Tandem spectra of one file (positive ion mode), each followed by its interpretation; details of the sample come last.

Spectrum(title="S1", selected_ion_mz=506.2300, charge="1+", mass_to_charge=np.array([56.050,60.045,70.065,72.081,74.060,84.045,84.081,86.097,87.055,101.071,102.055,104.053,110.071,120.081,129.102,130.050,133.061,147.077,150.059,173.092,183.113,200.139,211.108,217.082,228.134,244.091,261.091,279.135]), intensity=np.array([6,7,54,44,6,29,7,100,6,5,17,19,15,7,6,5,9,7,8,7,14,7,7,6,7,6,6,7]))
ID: By mass alone: 173.092 C7H13N2O3+, 147.077 C5H11N2O3+, 130.050 C5H8NO3+, 120.081 C8H10N+, 110.071 C5H8N3+, 102.055 C4H8NO2+, 101.071 C4H9N2O+, 87.055 C3H7N2O+, 86.097 C5H12N+, 84.081 C5H10N+, 84.045 C4H6NO+, 74.060 C3H8NO+, 72.081 C4H10N+, 70.065 C4H8N+, 60.045 C2H6NO+, 56.050 C3H6N+. Retention 1.4 min.

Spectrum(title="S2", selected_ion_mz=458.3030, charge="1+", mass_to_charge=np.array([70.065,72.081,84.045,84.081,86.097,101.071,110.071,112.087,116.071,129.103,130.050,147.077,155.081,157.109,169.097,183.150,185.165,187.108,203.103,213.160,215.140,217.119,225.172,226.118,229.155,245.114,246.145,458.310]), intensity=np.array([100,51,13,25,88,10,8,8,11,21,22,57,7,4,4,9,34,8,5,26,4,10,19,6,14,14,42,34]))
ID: By mass alone: 155.081 C7H11N2O2+, 147.077 C5H11N2O3+, 130.050 C5H8NO3+, 116.071 C5H10NO2+, 112.087 C5H10N3+, 110.071 C5H8N3+, 101.071 C4H9N2O+, 86.097 C5H12N+, 84.081 C5H10N+, 84.045 C4H6NO+, 72.081 C4H10N+, 70.065 C4H8N+. Retention 1.4 min.

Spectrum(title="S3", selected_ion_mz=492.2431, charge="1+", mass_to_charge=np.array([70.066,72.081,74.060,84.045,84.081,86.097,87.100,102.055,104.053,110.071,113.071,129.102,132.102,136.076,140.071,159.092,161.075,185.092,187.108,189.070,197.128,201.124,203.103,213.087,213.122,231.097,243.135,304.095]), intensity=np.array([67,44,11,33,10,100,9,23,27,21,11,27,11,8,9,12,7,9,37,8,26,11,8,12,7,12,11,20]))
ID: Ion formula probably C23H34N5O7+. This spectrum alone may not be enough to confirm it. Retention 1.5 min.
Chance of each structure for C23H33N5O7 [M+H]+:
  CC(C)C(NC(=O)CN)C(=O)N1CC(O)CC1C(=O)NCC(=O)NC(Cc1ccccc1)C(=O)O (in silico), p=10%
  something else, p=90%
Peak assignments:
  304.095: C16H16O6+•
  243.135: C11H19N2O4+
  231.097: C9H15N2O5+
  213.087: C9H13N2O4+
  203.103: C8H15N2O4+
  201.124: C9H17N2O3+
  197.128: C10H17N2O2+
  189.070: C15H9+
  187.108: C8H15N2O3+
  185.092: C8H13N2O3+
  159.092: C10H11N2+
  140.071: C7H10NO2+
  136.076: C8H10NO+
  132.102: C6H14NO2+
  113.071: C5H9N2O+
  110.071: C5H8N3+
  102.055: C4H8NO2+
  86.097: C5H12N+
  84.081: C5H10N+
  84.045: C4H6NO+
  74.060: C3H8NO+
  72.081: C4H10N+
  70.066: C4H8N+

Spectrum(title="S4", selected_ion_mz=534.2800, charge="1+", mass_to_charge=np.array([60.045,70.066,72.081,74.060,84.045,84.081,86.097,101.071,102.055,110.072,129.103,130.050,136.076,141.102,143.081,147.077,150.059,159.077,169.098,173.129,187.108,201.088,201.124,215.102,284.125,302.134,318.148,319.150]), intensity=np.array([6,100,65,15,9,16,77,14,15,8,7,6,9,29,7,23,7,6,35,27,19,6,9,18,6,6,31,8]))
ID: By mass alone: 173.129 C8H17N2O2+, 169.098 C8H13N2O2+, 159.077 C6H11N2O3+, 147.077 C5H11N2O3+, 143.081 C6H11N2O2+, 141.102 C7H13N2O+, 136.076 C8H10NO+, 130.050 C5H8NO3+, 110.072 C5H8N3+, 102.055 C4H8NO2+, 101.071 C4H9N2O+, 86.097 C5H12N+, 84.081 C5H10N+, 84.045 C4H6NO+, 74.060 C3H8NO+, 72.081 C4H10N+, 70.066 C4H8N+, 60.045 C2H6NO+. Ranked ion formulas (unconfirmed): C27H40N3O8+, score 0.10. Retention 1.3 min.

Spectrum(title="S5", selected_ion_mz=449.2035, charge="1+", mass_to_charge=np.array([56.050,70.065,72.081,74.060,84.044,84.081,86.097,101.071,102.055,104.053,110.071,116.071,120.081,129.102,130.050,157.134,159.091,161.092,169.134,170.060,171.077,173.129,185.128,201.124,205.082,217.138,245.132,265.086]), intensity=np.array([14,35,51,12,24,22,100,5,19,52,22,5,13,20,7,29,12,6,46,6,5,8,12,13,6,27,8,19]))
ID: By mass alone: 173.129 C8H17N2O2+, 171.077 C7H11N2O3+, 169.134 C9H17N2O+, 161.092 C6H13N2O3+, 159.091 C10H11N2+, 157.134 C8H17N2O+, 130.050 C5H8NO3+, 120.081 C8H10N+, 116.071 C5H10NO2+, 110.071 C5H8N3+, 102.055 C4H8NO2+, 101.071 C4H9N2O+, 86.097 C5H12N+, 84.081 C5H10N+, 84.044 C4H6NO+, 74.060 C3H8NO+, 72.081 C4H10N+, 70.065 C4H8N+, 56.050 C3H6N+. Retention 1.4 min.

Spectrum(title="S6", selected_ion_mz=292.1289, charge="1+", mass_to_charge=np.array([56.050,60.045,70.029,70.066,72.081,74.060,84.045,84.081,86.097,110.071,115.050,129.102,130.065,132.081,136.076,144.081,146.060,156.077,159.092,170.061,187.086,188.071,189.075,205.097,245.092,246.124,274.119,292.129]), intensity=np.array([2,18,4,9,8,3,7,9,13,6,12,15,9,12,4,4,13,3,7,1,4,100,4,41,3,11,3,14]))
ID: [M+H]+ of C14H17N3O4; probably NC(CO)C(=O)NC(Cc1c[nH]c2ccccc12)C(=O)O or a near isomer. Class: Carboxylic acids and derivatives. Retention 1.4 min.
Chance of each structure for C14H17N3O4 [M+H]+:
  NC(CO)C(=O)NC(Cc1c[nH]c2ccccc12)C(=O)O, p=73%
  something else, p=27%
Peak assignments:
  292.129: precursor
  246.124: C13H16N3O2+
  205.097: C11H13N2O2+
  188.071: C11H10NO2+
  187.086: C11H11N2O+
  159.092: C10H11N2+
  146.060: C9H8NO+
  136.076: C8H10NO+
  132.081: C9H10N+
  130.065: C9H8N+
  115.050: C4H7N2O2+
  110.071: C5H8N3+
  86.097: C5H12N+
  84.081: C5H10N+
  84.045: C4H6NO+
  72.081: C4H10N+
  70.066: C4H8N+
  60.045: C2H6NO+

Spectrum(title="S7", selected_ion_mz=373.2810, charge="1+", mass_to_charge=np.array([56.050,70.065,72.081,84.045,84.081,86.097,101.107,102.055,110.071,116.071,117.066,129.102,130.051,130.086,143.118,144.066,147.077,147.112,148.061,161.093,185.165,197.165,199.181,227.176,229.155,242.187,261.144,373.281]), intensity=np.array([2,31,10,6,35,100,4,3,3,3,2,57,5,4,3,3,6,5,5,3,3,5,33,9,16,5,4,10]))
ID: [M+H]+ of C18H36N4O4; a weak lead is Leu-Lys-Leu, CC(C)CC(N)C(=O)NC(CCCCN)C(=O)NC(CC(C)C)C(=O)O or something close to it. Retention 1.4 min.
Peak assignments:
  373.281: precursor
  242.187: C12H24N3O2+
  229.155: C11H21N2O3+
  227.176: C12H23N2O2+
  199.181: C11H23N2O+
  197.165: C11H21N2O+
  148.061: C5H10NO4+
  147.112: C6H15N2O2+
  147.077: C5H11N2O3+
  130.051: C5H8NO3+
  86.097: C5H12N+
  84.081: C5H10N+
  84.045: C4H6NO+
  72.081: C4H10N+
  70.065: C4H8N+

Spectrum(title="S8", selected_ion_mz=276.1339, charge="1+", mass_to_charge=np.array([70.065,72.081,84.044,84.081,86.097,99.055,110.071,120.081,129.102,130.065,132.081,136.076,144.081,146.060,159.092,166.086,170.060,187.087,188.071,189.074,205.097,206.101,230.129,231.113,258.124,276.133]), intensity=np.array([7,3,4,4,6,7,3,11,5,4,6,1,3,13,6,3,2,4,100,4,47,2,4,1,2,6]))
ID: [M+H]+ of C14H17N3O3; probably Alanyl-tryptophan, CC(N)C(=O)NC(Cc1c[nH]c2ccccc12)C(=O)O or a near isomer. Class: Carboxylic acids and derivatives. Retention 1.4 min.
Chance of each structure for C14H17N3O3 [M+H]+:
  Alanyl-tryptophan, CC(N)C(=O)NC(Cc1c[nH]c2ccccc12)C(=O)O, p=73%
  something else, p=27%
Peak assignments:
  276.133: precursor
  205.097: C11H13N2O2+
  188.071: C11H10NO2+
  187.087: C11H11N2O+
  159.092: C10H11N2+
  146.060: C9H8NO+
  132.081: C9H10N+
  130.065: C9H8N+
  120.081: C8H10N+
  99.055: C4H7N2O+
  86.097: C5H12N+
  84.044: C4H6NO+
  70.065: C4H8N+

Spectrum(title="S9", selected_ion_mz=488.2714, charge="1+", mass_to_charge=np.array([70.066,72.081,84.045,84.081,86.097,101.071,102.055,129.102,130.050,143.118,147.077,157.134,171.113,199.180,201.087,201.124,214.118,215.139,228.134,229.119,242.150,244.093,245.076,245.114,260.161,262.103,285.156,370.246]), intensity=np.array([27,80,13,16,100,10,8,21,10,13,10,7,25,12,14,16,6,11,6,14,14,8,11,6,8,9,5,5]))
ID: Ion formula probably C21H38N5O8+. Retention 1.4 min.
Peak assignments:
  370.246: C17H32N5O4+
  285.156: C12H21N4O4+
  262.103: C9H16N3O6+
  260.161: C11H22N3O4+
  245.114: C10H17N2O5+
  245.076: C9H13N2O6+
  244.093: C9H14N3O5+
  242.150: C11H20N3O3+
  229.119: C10H17N2O4+
  228.134: C10H18N3O3+
  215.139: C10H19N2O3+
  201.124: C9H17N2O3+
  201.087: C8H13N2O4+
  199.180: C11H23N2O+
  171.113: C8H15N2O2+
  157.134: C8H17N2O+
  147.077: C5H11N2O3+
  143.118: C7H15N2O+
  130.050: C5H8NO3+
  102.055: C4H8NO2+
  101.071: C4H9N2O+
  86.097: C5H12N+
  84.081: C5H10N+
  84.045: C4H6NO+
  72.081: C4H10N+
  70.066: C4H8N+

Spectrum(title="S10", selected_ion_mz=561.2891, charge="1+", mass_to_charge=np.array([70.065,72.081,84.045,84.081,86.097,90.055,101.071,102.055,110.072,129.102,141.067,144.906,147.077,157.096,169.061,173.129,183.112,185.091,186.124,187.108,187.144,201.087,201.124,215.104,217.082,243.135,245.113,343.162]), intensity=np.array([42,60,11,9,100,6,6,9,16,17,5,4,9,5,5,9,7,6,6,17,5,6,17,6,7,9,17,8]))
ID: By mass alone: 173.129 C8H17N2O2+, 169.061 C7H9N2O3+, 147.077 C5H11N2O3+, 110.072 C5H8N3+, 102.055 C4H8NO2+, 101.071 C4H9N2O+, 90.055 C3H8NO2+, 86.097 C5H12N+, 84.081 C5H10N+, 84.045 C4H6NO+, 72.081 C4H10N+, 70.065 C4H8N+. Ranked ion formulas (unconfirmed): C26H42N4NaO8+, score 0.10. Retention 1.4 min.

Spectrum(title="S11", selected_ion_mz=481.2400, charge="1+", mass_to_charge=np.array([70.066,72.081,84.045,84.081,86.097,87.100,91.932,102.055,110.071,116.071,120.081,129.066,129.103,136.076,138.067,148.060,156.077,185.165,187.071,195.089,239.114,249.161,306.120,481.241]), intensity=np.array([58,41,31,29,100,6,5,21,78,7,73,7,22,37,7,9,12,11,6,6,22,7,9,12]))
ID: By mass alone: 156.077 C6H10N3O2+, 138.067 C6H8N3O+, 136.076 C8H10NO+, 129.066 C5H9N2O2+, 120.081 C8H10N+, 116.071 C5H10NO2+, 110.071 C5H8N3+, 102.055 C4H8NO2+, 86.097 C5H12N+, 84.081 C5H10N+, 84.045 C4H6NO+, 72.081 C4H10N+, 70.066 C4H8N+. Ranked ion formulas (unconfirmed): C21H33N6O7+, score 0.13. Retention 1.4 min.

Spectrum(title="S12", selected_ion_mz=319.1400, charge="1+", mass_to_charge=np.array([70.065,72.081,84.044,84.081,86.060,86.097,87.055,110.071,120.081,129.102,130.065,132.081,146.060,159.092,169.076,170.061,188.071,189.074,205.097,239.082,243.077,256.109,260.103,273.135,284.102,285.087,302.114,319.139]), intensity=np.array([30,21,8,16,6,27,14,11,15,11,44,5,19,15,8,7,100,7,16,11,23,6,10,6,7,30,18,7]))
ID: [M+H]+ of C15H18N4O4; probably Asn-Trp, NC(=O)CC(N)C(=O)NC(Cc1c[nH]c2ccccc12)C(=O)O or a near isomer. Class: Carboxylic acids and derivatives. Retention 1.4 min.
Chance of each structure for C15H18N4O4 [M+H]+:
  Asn-Trp, NC(=O)CC(N)C(=O)NC(Cc1c[nH]c2ccccc12)C(=O)O, p=74%
  something else, p=26%
Peak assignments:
  319.139: precursor
  302.114: C15H16N3O4+
  273.135: C14H17N4O2+
  260.103: C13H14N3O3+
  256.109: C14H14N3O2+
  243.077: C13H11N2O3+
  239.082: C14H11N2O2+
  205.097: C11H13N2O2+
  188.071: C11H10NO2+
  170.061: C11H8NO+
  169.076: C11H9N2+
  159.092: C10H11N2+
  146.060: C9H8NO+
  132.081: C9H10N+
  130.065: C9H8N+
  120.081: C8H10N+
  110.071: C5H8N3+
  87.055: C3H7N2O+
  86.097: C5H12N+
  86.060: C4H8NO+
  84.081: C5H10N+
  84.044: C4H6NO+
  72.081: C4H10N+
  70.065: C4H8N+

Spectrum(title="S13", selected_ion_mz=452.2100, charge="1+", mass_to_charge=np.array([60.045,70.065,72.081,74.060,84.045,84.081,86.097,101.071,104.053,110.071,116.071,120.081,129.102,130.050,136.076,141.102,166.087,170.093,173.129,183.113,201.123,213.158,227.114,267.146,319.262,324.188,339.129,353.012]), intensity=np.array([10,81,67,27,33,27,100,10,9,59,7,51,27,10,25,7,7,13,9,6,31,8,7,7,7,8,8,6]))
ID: Ion C18H31N5NaO7+, likely [M+Na]+ of C18H31N5O7; structure open. Another ion of the same compound would help confirm this. Retention 1.4 min.
Peak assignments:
  324.188: C11H26N5O6+
  267.146: C12H19N4O3+
  213.158: C9H22N2NaO2+
  201.123: C9H17N2O3+
  183.113: C9H15N2O2+
  173.129: C8H17N2O2+
  170.093: C7H12N3O2+
  166.087: C9H12NO2+
  141.102: C7H13N2O+
  136.076: C8H10NO+
  130.050: C5H8NO3+
  120.081: C8H10N+
  116.071: C5H10NO2+
  110.071: C5H8N3+
  101.071: C4H9N2O+
  86.097: C5H12N+
  84.081: C5H10N+
  84.045: C4H6NO+
  74.060: C3H8NO+
  72.081: C4H10N+
  70.065: C4H8N+
  60.045: C2H6NO+

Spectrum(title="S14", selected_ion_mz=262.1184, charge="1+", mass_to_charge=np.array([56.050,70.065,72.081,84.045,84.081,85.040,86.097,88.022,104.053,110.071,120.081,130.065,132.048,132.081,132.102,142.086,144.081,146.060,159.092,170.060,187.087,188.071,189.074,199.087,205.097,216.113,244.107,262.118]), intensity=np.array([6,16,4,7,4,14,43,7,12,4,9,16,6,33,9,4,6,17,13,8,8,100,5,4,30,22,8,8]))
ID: [M+H]+ of C13H15N3O3; probably Glycyl-tryptophan, NCC(=O)NC(Cc1c[nH]c2ccccc12)C(=O)O or a near isomer. Class: Carboxylic acids and derivatives. Retention 1.4 min.
Chance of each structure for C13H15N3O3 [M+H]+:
  Glycyl-tryptophan, NCC(=O)NC(Cc1c[nH]c2ccccc12)C(=O)O, p=74%
  something else, p=26%
Peak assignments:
  262.118: precursor
  216.113: C12H14N3O+
  205.097: C11H13N2O2+
  188.071: C11H10NO2+
  187.087: C11H11N2O+
  170.060: C11H8NO+
  159.092: C10H11N2+
  146.060: C9H8NO+
  144.081: C10H10N+
  132.081: C9H10N+
  130.065: C9H8N+
  120.081: C8H10N+
  86.097: C5H12N+
  85.040: C3H5N2O+
  84.081: C5H10N+
  84.045: C4H6NO+
  72.081: C4H10N+
  70.065: C4H8N+
  56.050: C3H6N+

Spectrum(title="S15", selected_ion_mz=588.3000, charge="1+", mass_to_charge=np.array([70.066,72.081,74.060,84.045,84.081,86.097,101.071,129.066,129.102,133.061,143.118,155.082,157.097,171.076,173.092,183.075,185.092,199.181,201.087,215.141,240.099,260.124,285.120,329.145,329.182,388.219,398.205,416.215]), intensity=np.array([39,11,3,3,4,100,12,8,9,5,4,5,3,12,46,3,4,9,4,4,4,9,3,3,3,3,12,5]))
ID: By mass alone: 173.092 C7H13N2O3+, 171.076 C7H11N2O3+, 129.066 C5H9N2O2+, 101.071 C4H9N2O+, 86.097 C5H12N+, 72.081 C4H10N+, 70.066 C4H8N+. Retention 1.4 min.

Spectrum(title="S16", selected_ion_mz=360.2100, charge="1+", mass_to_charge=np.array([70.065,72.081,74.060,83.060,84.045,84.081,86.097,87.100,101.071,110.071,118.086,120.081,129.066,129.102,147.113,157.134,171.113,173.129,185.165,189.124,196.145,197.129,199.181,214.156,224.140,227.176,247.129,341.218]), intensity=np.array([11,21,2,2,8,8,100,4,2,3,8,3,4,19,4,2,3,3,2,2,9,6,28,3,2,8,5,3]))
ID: By mass alone: 118.086 C5H12NO2+, 86.097 C5H12N+, 84.081 C5H10N+, 84.045 C4H6NO+, 72.081 C4H10N+, 70.065 C4H8N+. Ranked ion formulas (unconfirmed): C20H30N3OS+, score 0.18. Retention 1.5 min.

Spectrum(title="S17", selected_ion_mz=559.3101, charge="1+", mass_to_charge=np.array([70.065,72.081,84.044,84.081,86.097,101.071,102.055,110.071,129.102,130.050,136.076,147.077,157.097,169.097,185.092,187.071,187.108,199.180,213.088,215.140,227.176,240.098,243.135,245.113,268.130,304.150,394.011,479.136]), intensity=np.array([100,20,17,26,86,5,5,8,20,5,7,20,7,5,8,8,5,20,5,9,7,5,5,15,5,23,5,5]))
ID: Ion formula probably C24H43N6O9+. Retention 1.5 min.
Peak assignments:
  304.150: C12H22N3O6+
  268.130: C12H18N3O4+
  245.113: C10H17N2O5+
  240.098: C10H14N3O4+
  227.176: C12H23N2O2+
  215.140: C10H19N2O3+
  199.180: C11H23N2O+
  187.108: C8H15N2O3+
  187.071: C7H11N2O4+
  185.092: C8H13N2O3+
  169.097: C8H13N2O2+
  157.097: C7H13N2O2+
  147.077: C5H11N2O3+
  136.076: C8H10NO+
  130.050: C5H8NO3+
  110.071: C5H8N3+
  102.055: C4H8NO2+
  101.071: C4H9N2O+
  86.097: C5H12N+
  84.081: C5H10N+
  84.044: C4H6NO+
  72.081: C4H10N+
  70.065: C4H8N+

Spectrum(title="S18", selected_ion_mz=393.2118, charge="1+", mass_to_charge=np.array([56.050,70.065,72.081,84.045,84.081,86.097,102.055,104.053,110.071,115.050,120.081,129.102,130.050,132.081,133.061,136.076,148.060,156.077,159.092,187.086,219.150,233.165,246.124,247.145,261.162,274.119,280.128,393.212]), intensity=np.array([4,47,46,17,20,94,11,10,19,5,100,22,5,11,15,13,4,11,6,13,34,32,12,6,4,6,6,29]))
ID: [M+H]+ of C19H28N4O5; a weak lead is Leu-Phe-Asn, CC(C)CC(N)C(=O)NC(Cc1ccccc1)C(=O)NC(CC(N)=O)C(=O)O or something close to it. Class: Polypeptides. Retention 1.4 min.
Peak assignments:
  393.212: precursor
  274.119: C14H16N3O3+
  247.145: C14H19N2O2+
  246.124: C13H16N3O2+
  233.165: C14H21N2O+
  219.150: C13H19N2O+
  187.086: C11H11N2O+
  159.092: C10H11N2+
  156.077: C6H10N3O2+
  148.060: C5H10NO4+
  136.076: C8H10NO+
  133.061: C4H9N2O3+
  132.081: C9H10N+
  130.050: C5H8NO3+
  120.081: C8H10N+
  115.050: C4H7N2O2+
  110.071: C5H8N3+
  102.055: C4H8NO2+
  86.097: C5H12N+
  84.081: C5H10N+
  84.045: C4H6NO+
  72.081: C4H10N+
  70.065: C4H8N+
  56.050: C3H6N+

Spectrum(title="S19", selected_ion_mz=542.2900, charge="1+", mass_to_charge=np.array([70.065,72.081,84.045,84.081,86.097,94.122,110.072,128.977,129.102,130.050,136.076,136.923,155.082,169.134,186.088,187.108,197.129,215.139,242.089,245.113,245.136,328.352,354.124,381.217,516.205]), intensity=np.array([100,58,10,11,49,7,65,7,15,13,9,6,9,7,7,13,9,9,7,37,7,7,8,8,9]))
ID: By mass alone: 169.134 C9H17N2O+, 155.082 C7H11N2O2+, 136.076 C8H10NO+, 130.050 C5H8NO3+, 110.072 C5H8N3+, 86.097 C5H12N+, 84.081 C5H10N+, 84.045 C4H6NO+, 72.081 C4H10N+, 70.065 C4H8N+. Ranked ion formulas (unconfirmed): C26H44N3O7S+, score 0.38. Retention 1.3 min.

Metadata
Species: Mus musculus
Mass spectrometer: Q Exactive
Preparation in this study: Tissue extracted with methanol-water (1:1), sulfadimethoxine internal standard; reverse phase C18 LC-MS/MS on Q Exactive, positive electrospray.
Run details: method: reverse phase C18, positive ESI, Q Exactive; material: duodenum; extract: methanol-water (1:1)
Study: ABX 3D Mouse Plates 1-16
